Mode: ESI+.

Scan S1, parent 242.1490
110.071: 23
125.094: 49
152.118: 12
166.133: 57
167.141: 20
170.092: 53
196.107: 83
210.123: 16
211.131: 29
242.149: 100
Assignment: Small ions: 110.071 C5H8N3+. Possible markers: 110.071 (histidine immonium). No formula scored well. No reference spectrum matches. Elutes at 188 s.

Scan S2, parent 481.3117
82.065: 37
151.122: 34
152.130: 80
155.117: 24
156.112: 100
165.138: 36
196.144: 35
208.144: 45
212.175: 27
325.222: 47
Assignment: Small ions: 82.065 C5H8N+. No formula scored well. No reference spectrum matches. Elutes at 187 s.

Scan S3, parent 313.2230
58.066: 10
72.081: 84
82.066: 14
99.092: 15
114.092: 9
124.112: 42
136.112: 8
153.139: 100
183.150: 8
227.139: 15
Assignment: Small ions: 153.139 C9H17N2+, 136.112 C9H14N+, 124.112 C8H14N+, 114.092 C6H12NO+, 99.092 C5H11N2+, 82.066 C5H8N+, 72.081 C4H10N+, 58.066 C3H8N+. No formula scored well. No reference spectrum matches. Elutes at 182 s.

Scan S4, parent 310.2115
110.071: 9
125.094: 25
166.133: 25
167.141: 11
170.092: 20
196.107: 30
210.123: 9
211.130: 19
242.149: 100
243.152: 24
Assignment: Small ions: 110.071 C5H8N3+. No formula scored well. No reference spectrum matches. Elutes at 188 s.

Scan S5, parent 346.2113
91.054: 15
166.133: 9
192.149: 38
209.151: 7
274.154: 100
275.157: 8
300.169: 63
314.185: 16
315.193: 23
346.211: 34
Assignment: Small ions: 91.054 C7H7+. No formula scored well. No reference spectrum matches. Elutes at 188 s.

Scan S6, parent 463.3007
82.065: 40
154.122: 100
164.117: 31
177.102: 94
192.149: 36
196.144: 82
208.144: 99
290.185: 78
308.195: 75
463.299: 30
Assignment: Small ions: 82.065 C5H8N+. No formula scored well. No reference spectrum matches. Elutes at 187 s.

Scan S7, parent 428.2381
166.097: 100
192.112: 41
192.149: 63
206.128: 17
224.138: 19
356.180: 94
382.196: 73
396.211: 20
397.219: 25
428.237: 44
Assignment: No formula scored well. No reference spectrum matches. Elutes at 185 s.

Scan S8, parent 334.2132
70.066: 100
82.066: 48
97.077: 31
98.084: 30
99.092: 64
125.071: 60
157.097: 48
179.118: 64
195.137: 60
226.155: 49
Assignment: Small ions: 157.097 C7H13N2O2+, 125.071 C6H9N2O+, 99.092 C5H11N2+, 97.077 C5H9N2+, 82.066 C5H8N+, 70.066 C4H8N+. Possible markers: 70.066 (proline immonium). No formula scored well. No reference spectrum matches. Elutes at 183 s.

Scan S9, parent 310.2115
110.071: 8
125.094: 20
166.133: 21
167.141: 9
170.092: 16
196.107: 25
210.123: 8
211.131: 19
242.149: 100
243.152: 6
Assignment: Small ions: 110.071 C5H8N3+. No formula scored well. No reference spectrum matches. Elutes at 188 s.

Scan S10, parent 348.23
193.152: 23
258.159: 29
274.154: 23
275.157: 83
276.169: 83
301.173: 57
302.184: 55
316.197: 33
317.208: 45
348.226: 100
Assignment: No formula scored well. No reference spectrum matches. Elutes at 189 s.

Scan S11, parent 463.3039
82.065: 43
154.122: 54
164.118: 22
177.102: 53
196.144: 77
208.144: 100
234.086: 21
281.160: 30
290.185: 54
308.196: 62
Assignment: Small ions: 82.065 C5H8N+. No formula scored well. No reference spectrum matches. Elutes at 184 s.

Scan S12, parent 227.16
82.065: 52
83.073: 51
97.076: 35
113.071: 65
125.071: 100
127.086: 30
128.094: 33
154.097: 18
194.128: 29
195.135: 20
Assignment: No formula scored well. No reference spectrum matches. Elutes at 186 s.

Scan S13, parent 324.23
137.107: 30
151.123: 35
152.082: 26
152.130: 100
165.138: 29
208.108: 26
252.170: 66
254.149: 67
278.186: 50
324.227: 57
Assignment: No formula scored well. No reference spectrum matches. Elutes at 181 s.

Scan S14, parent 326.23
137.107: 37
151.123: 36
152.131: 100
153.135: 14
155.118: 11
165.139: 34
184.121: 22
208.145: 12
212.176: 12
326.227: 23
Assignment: Small ions: 165.139 C10H17N2+, 151.123 C9H15N2+, 137.107 C8H13N2+. No formula scored well. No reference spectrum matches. Elutes at 183 s.

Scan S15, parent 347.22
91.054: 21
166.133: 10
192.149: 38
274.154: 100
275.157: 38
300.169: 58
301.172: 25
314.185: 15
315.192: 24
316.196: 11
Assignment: Small ions: 91.054 C7H7+. Possible markers: 91.054 (benzyl or tropylium). No formula scored well. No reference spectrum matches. Elutes at 188 s.

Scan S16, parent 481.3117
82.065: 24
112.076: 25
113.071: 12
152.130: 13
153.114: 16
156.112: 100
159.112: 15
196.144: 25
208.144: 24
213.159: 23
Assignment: Small ions: 113.071 C5H9N2O+, 82.065 C5H8N+. No formula scored well. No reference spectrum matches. Elutes at 190 s.

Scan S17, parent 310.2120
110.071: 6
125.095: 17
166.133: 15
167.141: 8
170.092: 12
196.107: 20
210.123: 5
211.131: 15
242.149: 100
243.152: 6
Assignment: Small ions: 170.092 C7H12N3O2+, 166.133 C9H16N3+, 110.071 C5H8N3+. No formula scored well. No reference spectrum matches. Elutes at 184 s.

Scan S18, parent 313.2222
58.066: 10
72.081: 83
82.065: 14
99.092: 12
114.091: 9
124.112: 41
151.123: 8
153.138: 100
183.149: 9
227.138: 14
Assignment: Small ions: 151.123 C9H15N2+, 124.112 C8H14N+, 99.092 C5H11N2+, 82.065 C5H8N+, 72.081 C4H10N+, 58.066 C3H8N+. No formula scored well. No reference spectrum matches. Elutes at 185 s.

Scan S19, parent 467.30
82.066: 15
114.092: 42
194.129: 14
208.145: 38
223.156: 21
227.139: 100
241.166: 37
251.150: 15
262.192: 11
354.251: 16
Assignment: Small ions: 114.092 C6H12NO+, 82.066 C5H8N+. No formula scored well. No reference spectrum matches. Elutes at 182 s.

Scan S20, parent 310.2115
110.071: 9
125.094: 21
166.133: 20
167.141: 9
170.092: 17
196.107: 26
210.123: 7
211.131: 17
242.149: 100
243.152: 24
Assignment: Small ions: 110.071 C5H8N3+. No formula scored well. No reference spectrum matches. Elutes at 185 s.

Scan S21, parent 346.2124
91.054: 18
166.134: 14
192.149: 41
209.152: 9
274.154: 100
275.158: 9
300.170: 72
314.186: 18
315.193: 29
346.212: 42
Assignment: Small ions: 166.134 C9H16N3+, 91.054 C7H7+. Possible markers: 91.054 (benzyl or tropylium). No formula scored well. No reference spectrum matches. Elutes at 181 s.

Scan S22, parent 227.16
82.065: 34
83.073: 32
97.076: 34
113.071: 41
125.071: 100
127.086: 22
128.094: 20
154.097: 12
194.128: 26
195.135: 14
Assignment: No formula scored well. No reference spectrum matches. Elutes at 189 s.

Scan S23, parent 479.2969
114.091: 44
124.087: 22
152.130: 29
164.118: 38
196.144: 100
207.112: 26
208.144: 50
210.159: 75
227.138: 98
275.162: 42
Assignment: Small ions: 164.118 C9H14N3+, 124.087 C6H10N3+. No formula scored well. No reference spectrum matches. Elutes at 184 s.

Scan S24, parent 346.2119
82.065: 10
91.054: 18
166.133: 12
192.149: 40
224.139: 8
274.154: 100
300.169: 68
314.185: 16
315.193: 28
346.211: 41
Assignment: Small ions: 91.054 C7H7+, 82.065 C5H8N+. Possible markers: 91.054 (benzyl or tropylium). No formula scored well. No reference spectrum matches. Elutes at 185 s.

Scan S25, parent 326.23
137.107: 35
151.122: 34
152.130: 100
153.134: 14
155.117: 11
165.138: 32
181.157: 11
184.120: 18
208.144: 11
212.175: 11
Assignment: No formula scored well. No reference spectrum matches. Elutes at 186 s.

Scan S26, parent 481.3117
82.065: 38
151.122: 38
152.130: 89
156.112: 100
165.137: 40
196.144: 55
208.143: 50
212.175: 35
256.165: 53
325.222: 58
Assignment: Small ions: 82.065 C5H8N+. No formula scored well. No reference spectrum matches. Elutes at 186 s.

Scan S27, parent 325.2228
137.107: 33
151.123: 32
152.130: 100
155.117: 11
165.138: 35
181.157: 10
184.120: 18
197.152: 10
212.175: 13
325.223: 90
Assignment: Small ions: 165.138 C10H17N2+, 151.123 C9H15N2+, 137.107 C8H13N2+. No formula scored well. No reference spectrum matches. Elutes at 184 s.

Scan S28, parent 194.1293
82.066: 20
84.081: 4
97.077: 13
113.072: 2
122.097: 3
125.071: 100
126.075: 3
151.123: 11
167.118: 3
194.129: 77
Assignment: Small ions: 151.123 C9H15N2+, 125.071 C6H9N2O+, 97.077 C5H9N2+, 82.066 C5H8N+. No formula scored well. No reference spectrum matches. Elutes at 182 s.

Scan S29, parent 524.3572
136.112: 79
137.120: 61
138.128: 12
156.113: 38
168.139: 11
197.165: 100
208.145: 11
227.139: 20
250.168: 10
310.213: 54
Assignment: Small ions: 168.139 C10H18NO+, 156.113 C7H14N3O+, 138.128 C9H16N+, 136.112 C9H14N+. No formula scored well. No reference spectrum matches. Elutes at 182 s.

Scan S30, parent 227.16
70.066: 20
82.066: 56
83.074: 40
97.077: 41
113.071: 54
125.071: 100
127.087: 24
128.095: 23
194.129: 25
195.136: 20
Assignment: Small ions: 97.077 C5H9N2+, 82.066 C5H8N+, 70.066 C4H8N+. Possible markers: 70.066 (proline immonium). No formula scored well. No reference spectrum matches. Elutes at 183 s.

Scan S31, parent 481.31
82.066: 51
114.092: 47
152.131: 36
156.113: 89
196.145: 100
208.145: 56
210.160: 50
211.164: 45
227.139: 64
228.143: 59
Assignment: Small ions: 156.113 C7H14N3O+, 114.092 C6H12NO+, 82.066 C5H8N+. No formula scored well. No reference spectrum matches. Elutes at 183 s.

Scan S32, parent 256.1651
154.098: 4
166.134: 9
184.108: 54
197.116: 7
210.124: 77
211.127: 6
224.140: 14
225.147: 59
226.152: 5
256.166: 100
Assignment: Small ions: 166.134 C9H16N3+. No formula scored well. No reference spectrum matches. Elutes at 182 s.

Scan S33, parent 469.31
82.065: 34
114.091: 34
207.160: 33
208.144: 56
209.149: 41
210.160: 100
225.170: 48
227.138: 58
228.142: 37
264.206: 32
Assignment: Small ions: 82.065 C5H8N+. No formula scored well. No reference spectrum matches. Elutes at 184 s.

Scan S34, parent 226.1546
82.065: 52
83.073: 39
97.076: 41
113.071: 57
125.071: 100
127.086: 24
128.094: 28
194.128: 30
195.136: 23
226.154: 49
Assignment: Small ions: 113.071 C5H9N2O+, 97.076 C5H9N2+, 82.065 C5H8N+. No formula scored well. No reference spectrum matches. Elutes at 184 s.

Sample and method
Sample origin: Euphorbiaceae
Instrument: Q-Exactive Plus
Study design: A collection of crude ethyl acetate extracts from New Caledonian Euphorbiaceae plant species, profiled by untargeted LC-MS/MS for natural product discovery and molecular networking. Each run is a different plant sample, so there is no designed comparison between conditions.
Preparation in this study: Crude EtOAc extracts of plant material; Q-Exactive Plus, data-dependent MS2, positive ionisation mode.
Extract: ethyl acetate
Material: plant crude extract
Setting: New Caledonia
Method: Q-Exactive Plus, ddMS2, positive mode
Title: New Caledonian Euphorbiaceae part1
